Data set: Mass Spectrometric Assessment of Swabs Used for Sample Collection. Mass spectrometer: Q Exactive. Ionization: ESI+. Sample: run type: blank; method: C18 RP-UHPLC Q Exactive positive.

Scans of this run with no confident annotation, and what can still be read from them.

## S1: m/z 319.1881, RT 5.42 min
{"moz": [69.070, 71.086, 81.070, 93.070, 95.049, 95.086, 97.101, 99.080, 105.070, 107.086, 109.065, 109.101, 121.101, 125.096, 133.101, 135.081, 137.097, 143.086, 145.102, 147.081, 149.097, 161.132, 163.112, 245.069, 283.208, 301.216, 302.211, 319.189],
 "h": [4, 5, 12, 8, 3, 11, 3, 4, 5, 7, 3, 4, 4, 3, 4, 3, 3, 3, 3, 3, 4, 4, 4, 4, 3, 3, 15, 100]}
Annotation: Likely formula C17H28O4 ([M+Na]+, ion C17H28NaO4+). A better scan would help confirm this.
Fragment ions: 69.070: C5H9+; 71.086: C5H11+; 81.070: C6H9+; 93.070: C7H9+; 95.049: C6H7O+; 95.086: C7H11+; 97.101: C7H13+; 99.080: C6H11O+; 105.070: C8H9+; 107.086: C8H11+; 109.065: C7H9O+; 109.101: C8H13+; 121.101: C9H13+; 133.101: C10H13+; 135.081: C9H11O+; 137.097: C9H13O+; 143.086: C11H11+; 145.102: C11H13+; 147.081: C10H11O+; 149.097: C10H13O+; 161.132: C12H17+; 163.112: C11H15O+; 319.189: C17H28NaO4+ precursor

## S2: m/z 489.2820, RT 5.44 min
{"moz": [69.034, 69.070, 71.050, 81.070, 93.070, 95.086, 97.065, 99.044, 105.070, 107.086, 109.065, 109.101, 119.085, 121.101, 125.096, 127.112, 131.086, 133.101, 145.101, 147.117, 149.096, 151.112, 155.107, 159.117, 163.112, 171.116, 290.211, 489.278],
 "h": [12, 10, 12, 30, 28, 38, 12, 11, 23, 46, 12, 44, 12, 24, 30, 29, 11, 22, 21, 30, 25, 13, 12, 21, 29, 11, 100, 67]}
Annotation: Small ions: 163.112 C11H15O+, 159.117 C12H15+, 155.107 C9H15O2+, 149.096 C10H13O+, 147.117 C11H15+, 145.101 C11H13+, 133.101 C10H13+, 131.086 C10H11+, 127.112 C8H15O+, 121.101 C9H13+, 119.085 C9H11+, 109.101 C8H13+, 109.065 C7H9O+, 107.086 C8H11+, 105.070 C8H9+, 99.044 C5H7O2+, 97.065 C6H9O+, 95.086 C7H11+, 93.070 C7H9+, 81.070 C6H9+, 71.050 C4H7O+, 69.070 C5H9+, 69.034 C4H5O+. No formula scored well. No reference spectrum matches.

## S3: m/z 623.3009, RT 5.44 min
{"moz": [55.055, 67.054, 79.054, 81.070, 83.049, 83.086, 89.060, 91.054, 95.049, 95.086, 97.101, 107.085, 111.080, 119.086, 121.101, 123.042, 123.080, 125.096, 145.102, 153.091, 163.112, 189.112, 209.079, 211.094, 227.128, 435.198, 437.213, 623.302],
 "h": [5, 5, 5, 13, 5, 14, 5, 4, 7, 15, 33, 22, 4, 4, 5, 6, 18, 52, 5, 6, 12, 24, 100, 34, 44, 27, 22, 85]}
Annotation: Best ion formula, uncertain: C30H48NaO12+.
Fragment ions: 55.055: C4H7+; 67.054: C5H7+; 79.054: C6H7+; 81.070: C6H9+; 83.049: C5H7O+; 83.086: C6H11+; 89.060: C4H9O2+; 91.054: C7H7+; 95.049: C6H7O+; 95.086: C7H11+; 97.101: C7H13+; 107.085: C8H11+; 111.080: C7H11O+; 119.086: C9H11+; 121.101: C9H13+; 123.042: C5H8NaO2+; 145.102: C11H13+; 153.091: C9H13O2+; 163.112: C11H15O+; 189.112: C9H17O4+; 209.079: C9H14NaO4+; 211.094: C9H16NaO4+; 227.128: C12H19O4+; 435.198: C21H32NaO8+; 437.213: C21H34NaO8+; 623.302: C30H48NaO12+ precursor

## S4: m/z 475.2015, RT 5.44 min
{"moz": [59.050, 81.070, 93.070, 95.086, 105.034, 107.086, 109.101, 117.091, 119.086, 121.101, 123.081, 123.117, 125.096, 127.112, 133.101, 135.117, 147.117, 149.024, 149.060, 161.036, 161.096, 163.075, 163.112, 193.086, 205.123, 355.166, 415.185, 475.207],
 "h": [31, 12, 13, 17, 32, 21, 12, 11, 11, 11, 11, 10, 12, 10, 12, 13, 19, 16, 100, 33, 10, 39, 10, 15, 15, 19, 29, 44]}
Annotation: Small ions: 163.112 C11H15O+, 147.117 C11H15+, 135.117 C10H15+, 133.101 C10H13+, 127.112 C8H15O+, 123.117 C9H15+, 121.101 C9H13+, 119.086 C9H11+, 117.091 C6H13O2+, 109.101 C8H13+, 107.086 C8H11+, 95.086 C7H11+, 93.070 C7H9+, 81.070 C6H9+, 59.050 C3H7O+. No formula scored well. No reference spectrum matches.

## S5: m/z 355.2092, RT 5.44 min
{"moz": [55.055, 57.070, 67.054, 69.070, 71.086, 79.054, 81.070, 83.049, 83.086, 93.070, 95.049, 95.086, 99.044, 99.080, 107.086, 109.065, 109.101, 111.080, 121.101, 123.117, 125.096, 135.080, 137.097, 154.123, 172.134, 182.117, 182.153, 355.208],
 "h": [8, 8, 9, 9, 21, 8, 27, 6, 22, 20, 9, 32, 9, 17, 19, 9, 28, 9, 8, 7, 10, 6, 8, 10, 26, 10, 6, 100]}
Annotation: Small ions: 172.134 C9H18NO2+, 154.123 C9H16NO+, 137.097 C9H13O+, 123.117 C9H15+, 121.101 C9H13+, 109.101 C8H13+, 109.065 C7H9O+, 107.086 C8H11+, 99.080 C6H11O+, 99.044 C5H7O2+, 95.086 C7H11+, 95.049 C6H7O+, 93.070 C7H9+, 83.086 C6H11+, 83.049 C5H7O+, 81.070 C6H9+, 79.054 C6H7+, 71.086 C5H11+, 69.070 C5H9+, 67.054 C5H7+, 57.070 C4H9+, 55.055 C4H7+. No formula scored well. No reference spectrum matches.

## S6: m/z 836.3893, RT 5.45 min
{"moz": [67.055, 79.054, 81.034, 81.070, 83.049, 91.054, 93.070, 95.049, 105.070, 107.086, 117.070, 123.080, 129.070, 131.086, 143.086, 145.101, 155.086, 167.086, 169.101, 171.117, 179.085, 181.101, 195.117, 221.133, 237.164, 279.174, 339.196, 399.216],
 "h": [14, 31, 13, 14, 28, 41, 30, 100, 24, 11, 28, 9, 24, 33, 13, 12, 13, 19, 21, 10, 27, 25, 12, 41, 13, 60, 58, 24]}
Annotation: Small ions: 171.117 C13H15+, 169.101 C13H13+, 167.086 C13H11+, 155.086 C12H11+, 145.101 C11H13+, 143.086 C11H11+, 131.086 C10H11+, 129.070 C10H9+, 117.070 C9H9+, 107.086 C8H11+, 105.070 C8H9+, 95.049 C6H7O+, 93.070 C7H9+, 91.054 C7H7+, 83.049 C5H7O+, 81.070 C6H9+, 81.034 C5H5O+, 79.054 C6H7+, 67.055 C5H7+. Commonly read as 91.054 (benzyl or tropylium), though other structures fit. No formula scored well. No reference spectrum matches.

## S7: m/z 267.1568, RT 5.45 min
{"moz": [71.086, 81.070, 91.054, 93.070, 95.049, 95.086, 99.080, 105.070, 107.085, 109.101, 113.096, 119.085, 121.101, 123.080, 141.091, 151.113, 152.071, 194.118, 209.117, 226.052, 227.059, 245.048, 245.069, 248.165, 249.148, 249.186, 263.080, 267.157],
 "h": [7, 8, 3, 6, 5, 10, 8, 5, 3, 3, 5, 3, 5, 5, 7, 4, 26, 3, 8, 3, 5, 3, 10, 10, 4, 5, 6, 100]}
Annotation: Best ion formula, uncertain: C13H24NaO4+. This ion alone may not settle the call.

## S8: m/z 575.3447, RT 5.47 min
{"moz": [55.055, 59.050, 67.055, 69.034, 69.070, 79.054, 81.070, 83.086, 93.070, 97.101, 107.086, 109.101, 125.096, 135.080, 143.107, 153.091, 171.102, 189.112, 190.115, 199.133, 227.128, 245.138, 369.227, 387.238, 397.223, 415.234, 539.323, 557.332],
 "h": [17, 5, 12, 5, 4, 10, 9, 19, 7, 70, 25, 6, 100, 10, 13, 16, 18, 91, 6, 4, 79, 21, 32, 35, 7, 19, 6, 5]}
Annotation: Best ion formula, uncertain: C29H51O11+.
Fragment ions: 55.055: C4H7+; 59.050: C3H7O+; 67.055: C5H7+; 69.034: C4H5O+; 69.070: C5H9+; 79.054: C6H7+; 81.070: C6H9+; 83.086: C6H11+; 93.070: C7H9+; 97.101: C7H13+; 107.086: C8H11+; 109.101: C8H13+; 135.080: C9H11O+; 143.107: C8H15O2+; 153.091: C9H13O2+; 171.102: C9H15O3+; 189.112: C9H17O4+; 199.133: C11H19O3+; 227.128: C12H19O4+; 245.138: C12H21O5+; 369.227: C20H33O6+; 387.238: C20H35O7+; 397.223: C21H33O7+; 415.234: C21H35O8+; 539.323: C29H47O9+ loss of 2 H2O; 557.332: C29H49O10+ loss of H2O

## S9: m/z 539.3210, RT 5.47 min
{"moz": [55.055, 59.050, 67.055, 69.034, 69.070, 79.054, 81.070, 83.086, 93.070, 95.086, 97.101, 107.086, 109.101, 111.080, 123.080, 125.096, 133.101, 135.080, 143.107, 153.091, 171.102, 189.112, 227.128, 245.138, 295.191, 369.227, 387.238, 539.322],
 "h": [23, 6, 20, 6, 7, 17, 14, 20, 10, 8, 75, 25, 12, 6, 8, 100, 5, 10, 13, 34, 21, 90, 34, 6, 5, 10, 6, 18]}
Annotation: Best ion formula, uncertain: C29H47O9+. This ion alone may not settle the call.
Fragment ions: 55.055: C4H7+; 59.050: C3H7O+; 67.055: C5H7+; 69.034: C4H5O+; 69.070: C5H9+; 79.054: C6H7+; 81.070: C6H9+; 83.086: C6H11+; 93.070: C7H9+; 95.086: C7H11+; 97.101: C7H13+; 107.086: C8H11+; 109.101: C8H13+; 111.080: C7H11O+; 133.101: C10H13+; 135.080: C9H11O+; 143.107: C8H15O2+; 153.091: C9H13O2+; 171.102: C9H15O3+; 189.112: C9H17O4+; 227.128: C12H19O4+; 245.138: C12H21O5+; 295.191: C17H27O4+; 369.227: C20H33O6+; 387.238: C20H35O7+; 539.322: C29H47O9+ precursor

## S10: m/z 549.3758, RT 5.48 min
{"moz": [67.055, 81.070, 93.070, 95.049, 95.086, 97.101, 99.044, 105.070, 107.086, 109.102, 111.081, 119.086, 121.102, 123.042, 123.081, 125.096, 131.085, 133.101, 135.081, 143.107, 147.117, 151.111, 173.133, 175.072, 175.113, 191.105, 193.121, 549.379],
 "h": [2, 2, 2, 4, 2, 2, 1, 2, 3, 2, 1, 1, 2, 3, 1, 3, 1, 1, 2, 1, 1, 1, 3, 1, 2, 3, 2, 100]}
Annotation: Small ions: 173.133 C13H17+, 147.117 C11H15+, 143.107 C8H15O2+, 135.081 C9H11O+, 133.101 C10H13+, 131.085 C10H11+, 121.102 C9H13+, 119.086 C9H11+, 111.081 C7H11O+, 109.102 C8H13+, 107.086 C8H11+, 105.070 C8H9+, 99.044 C5H7O2+, 97.101 C7H13+, 95.086 C7H11+, 95.049 C6H7O+, 93.070 C7H9+, 81.070 C6H9+, 67.055 C5H7+. Ranked ion formulas (unconfirmed): C30H54NaO7+, score 0.12. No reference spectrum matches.

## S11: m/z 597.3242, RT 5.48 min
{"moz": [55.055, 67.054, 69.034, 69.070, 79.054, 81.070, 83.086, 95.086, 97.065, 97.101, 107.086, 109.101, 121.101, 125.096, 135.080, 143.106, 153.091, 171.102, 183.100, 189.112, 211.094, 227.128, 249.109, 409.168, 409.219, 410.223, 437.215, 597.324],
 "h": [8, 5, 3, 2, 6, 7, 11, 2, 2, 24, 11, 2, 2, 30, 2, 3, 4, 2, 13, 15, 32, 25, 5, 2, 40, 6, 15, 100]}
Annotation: Best ion formula, uncertain: C29H50NaO11+.
Fragment ions: 55.055: C4H7+; 67.054: C5H7+; 69.034: C4H5O+; 69.070: C5H9+; 79.054: C6H7+; 81.070: C6H9+; 83.086: C6H11+; 95.086: C7H11+; 97.065: C6H9O+; 97.101: C7H13+; 107.086: C8H11+; 109.101: C8H13+; 121.101: C9H13+; 135.080: C9H11O+; 143.106: C8H15O2+; 153.091: C9H13O2+; 171.102: C9H15O3+; 183.100: C8H16NaO3+; 189.112: C9H17O4+; 211.094: C9H16NaO4+; 227.128: C12H19O4+; 249.109: C12H18NaO4+; 409.168: C15H30NaO11+; 409.219: C20H34NaO7+; 437.215: C21H34NaO8+; 597.324: C29H50NaO11+ precursor

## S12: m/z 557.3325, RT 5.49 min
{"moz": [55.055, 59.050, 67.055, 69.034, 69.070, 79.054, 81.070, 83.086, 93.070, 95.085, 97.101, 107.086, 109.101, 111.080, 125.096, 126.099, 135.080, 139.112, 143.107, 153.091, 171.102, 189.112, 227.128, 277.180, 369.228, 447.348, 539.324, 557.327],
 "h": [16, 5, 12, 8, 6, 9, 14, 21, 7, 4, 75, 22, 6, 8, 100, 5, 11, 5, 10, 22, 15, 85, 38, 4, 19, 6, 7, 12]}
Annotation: Best ion formula, uncertain: C29H49O10+. A better scan would help confirm this.
Fragment ions: 55.055: C4H7+; 59.050: C3H7O+; 67.055: C5H7+; 69.034: C4H5O+; 69.070: C5H9+; 79.054: C6H7+; 81.070: C6H9+; 83.086: C6H11+; 93.070: C7H9+; 95.085: C7H11+; 97.101: C7H13+; 107.086: C8H11+; 109.101: C8H13+; 111.080: C7H11O+; 135.080: C9H11O+; 139.112: C9H15O+; 143.107: C8H15O2+; 153.091: C9H13O2+; 171.102: C9H15O3+; 189.112: C9H17O4+; 227.128: C12H19O4+; 369.228: C20H33O6+; 539.324: C29H47O9+ loss of H2O; 557.327: C29H49O10+ precursor

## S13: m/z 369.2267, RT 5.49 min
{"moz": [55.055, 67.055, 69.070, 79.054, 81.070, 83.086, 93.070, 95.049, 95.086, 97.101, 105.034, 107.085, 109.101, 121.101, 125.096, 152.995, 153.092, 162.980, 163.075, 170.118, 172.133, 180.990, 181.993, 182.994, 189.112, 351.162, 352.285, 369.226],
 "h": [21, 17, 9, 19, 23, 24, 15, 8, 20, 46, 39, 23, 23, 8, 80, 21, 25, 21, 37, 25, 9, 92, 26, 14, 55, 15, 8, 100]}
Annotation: Ion formula C20H33O6+; adduct and structure open. A better scan would help confirm this.
Fragment ions: 55.055: C4H7+; 67.055: C5H7+; 69.070: C5H9+; 79.054: C6H7+; 81.070: C6H9+; 83.086: C6H11+; 93.070: C7H9+; 95.049: C6H7O+; 95.086: C7H11+; 97.101: C7H13+; 105.034: C7H5O+; 107.085: C8H11+; 109.101: C8H13+; 121.101: C9H13+; 153.092: C9H13O2+; 163.075: C10H11O2+; 189.112: C9H17O4+; 369.226: C20H33O6+ precursor

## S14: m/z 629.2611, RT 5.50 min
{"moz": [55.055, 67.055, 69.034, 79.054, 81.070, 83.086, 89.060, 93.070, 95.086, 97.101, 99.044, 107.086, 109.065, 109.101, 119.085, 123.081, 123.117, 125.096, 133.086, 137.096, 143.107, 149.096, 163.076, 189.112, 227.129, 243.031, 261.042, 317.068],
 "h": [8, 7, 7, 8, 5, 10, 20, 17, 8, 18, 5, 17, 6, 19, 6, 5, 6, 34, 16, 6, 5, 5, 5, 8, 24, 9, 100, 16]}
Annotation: Small ions: 133.086 C6H13O3+, 123.117 C9H15+, 119.085 C9H11+, 109.101 C8H13+, 109.065 C7H9O+, 107.086 C8H11+, 97.101 C7H13+, 95.086 C7H11+, 93.070 C7H9+, 89.060 C4H9O2+, 83.086 C6H11+, 79.054 C6H7+, 69.034 C4H5O+, 67.055 C5H7+, 55.055 C4H7+. Commonly read as 133.086 (polyethylene glycol unit), 89.060 (polyethylene glycol unit), though other structures fit. No formula scored well. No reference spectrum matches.

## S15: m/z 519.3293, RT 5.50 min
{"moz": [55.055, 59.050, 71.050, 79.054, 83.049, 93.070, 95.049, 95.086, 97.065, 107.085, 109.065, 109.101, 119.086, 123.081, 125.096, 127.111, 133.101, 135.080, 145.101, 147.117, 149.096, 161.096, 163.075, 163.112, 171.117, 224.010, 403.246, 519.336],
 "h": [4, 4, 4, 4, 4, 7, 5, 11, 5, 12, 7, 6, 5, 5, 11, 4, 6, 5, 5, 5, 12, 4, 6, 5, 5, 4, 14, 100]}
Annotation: Small ions: 171.117 C13H15+, 163.112 C11H15O+, 149.096 C10H13O+, 147.117 C11H15+, 145.101 C11H13+, 133.101 C10H13+, 119.086 C9H11+, 109.101 C8H13+, 109.065 C7H9O+, 107.085 C8H11+, 97.065 C6H9O+, 95.086 C7H11+, 95.049 C6H7O+, 93.070 C7H9+, 83.049 C5H7O+, 79.054 C6H7+, 71.050 C4H7O+, 59.050 C3H7O+, 55.055 C4H7+. Ranked ion formulas (unconfirmed): C28H48NaO7+, score 0.29. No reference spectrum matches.

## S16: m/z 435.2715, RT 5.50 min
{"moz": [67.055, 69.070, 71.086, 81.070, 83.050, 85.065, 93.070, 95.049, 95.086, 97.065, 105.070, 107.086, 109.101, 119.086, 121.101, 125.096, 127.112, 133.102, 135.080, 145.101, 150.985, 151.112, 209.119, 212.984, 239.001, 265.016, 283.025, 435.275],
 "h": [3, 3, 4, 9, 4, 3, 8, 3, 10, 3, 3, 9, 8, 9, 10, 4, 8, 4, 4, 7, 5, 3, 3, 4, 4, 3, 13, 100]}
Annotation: Small ions: 151.112 C10H15O+, 145.101 C11H13+, 135.080 C9H11O+, 133.102 C10H13+, 127.112 C8H15O+, 121.101 C9H13+, 119.086 C9H11+, 109.101 C8H13+, 107.086 C8H11+, 105.070 C8H9+, 97.065 C6H9O+, 95.086 C7H11+, 95.049 C6H7O+, 93.070 C7H9+, 85.065 C5H9O+, 83.050 C5H7O+, 81.070 C6H9+, 71.086 C5H11+, 69.070 C5H9+, 67.055 C5H7+. No formula scored well. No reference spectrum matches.

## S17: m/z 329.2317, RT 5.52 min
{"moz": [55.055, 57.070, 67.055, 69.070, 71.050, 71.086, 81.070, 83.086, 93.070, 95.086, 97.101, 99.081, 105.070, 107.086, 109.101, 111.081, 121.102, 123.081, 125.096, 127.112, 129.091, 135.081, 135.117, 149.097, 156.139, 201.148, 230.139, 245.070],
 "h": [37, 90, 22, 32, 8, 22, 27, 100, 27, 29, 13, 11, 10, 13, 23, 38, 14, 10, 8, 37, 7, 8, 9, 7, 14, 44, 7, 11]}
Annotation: Best ion formula, uncertain: C18H33O5+.
Fragment ions: 55.055: C4H7+; 57.070: C4H9+; 67.055: C5H7+; 69.070: C5H9+; 71.050: C4H7O+; 71.086: C5H11+; 81.070: C6H9+; 83.086: C6H11+; 93.070: C7H9+; 95.086: C7H11+; 97.101: C7H13+; 99.081: C6H11O+; 105.070: C8H9+; 107.086: C8H11+; 109.101: C8H13+; 111.081: C7H11O+; 121.102: C9H13+; 127.112: C8H15O+; 129.091: C7H13O2+; 135.081: C9H11O+; 135.117: C10H15+; 149.097: C10H13O+; 201.148: C11H21O3+

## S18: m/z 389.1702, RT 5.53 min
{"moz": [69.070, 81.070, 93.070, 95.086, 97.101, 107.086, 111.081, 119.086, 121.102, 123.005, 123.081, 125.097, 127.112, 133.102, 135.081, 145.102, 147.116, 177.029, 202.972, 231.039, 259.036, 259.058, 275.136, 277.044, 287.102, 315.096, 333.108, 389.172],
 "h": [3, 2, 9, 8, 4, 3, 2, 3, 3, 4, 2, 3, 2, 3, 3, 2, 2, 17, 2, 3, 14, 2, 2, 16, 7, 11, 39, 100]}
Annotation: Likely formula C16H31O7P ([M+Na]+, ion C16H31NaO7P+).
Candidates for C16H31O7P [M+Na]+, with the chance of each: CCCCOC(=O)CC(C(=O)OCCCC)P(=O)(OCC)OCC (in silico) (0.11); something else (0.89)
Fragment ions: 69.070: C5H9+; 81.070: C6H9+; 93.070: C7H9+; 95.086: C7H11+; 97.101: C7H13+; 107.086: C8H11+; 111.081: C7H11O+; 119.086: C9H11+; 121.102: C9H13+; 123.005: C4H4NaO3+; 127.112: C8H15O+; 133.102: C10H13+; 135.081: C9H11O+; 145.102: C11H13+; 147.116: C11H15+; 177.029: C4H11NaO4P+; 202.972: C4H5NaO6P+; 231.039: C7H13NaO5P+; 277.044: C8H15NaO7P+; 287.102: C11H21NaO5P+; 315.096: C12H21NaO6P+ loss of C4H10O; 333.108: C12H23NaO7P+ loss of C4H8; 389.172: C16H31NaO7P+ precursor

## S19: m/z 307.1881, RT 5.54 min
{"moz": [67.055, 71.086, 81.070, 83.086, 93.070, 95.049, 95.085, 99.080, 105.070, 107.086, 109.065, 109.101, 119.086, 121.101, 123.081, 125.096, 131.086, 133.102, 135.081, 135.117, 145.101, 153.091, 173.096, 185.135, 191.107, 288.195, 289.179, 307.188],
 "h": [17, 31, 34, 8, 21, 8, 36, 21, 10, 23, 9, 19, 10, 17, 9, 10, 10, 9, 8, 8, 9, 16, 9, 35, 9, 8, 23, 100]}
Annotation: Small ions: 135.117 C10H15+, 121.101 C9H13+, 109.101 C8H13+, 109.065 C7H9O+, 107.086 C8H11+, 105.070 C8H9+, 99.080 C6H11O+, 95.085 C7H11+, 95.049 C6H7O+, 93.070 C7H9+, 83.086 C6H11+, 81.070 C6H9+, 71.086 C5H11+, 67.055 C5H7+. No formula scored well. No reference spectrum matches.
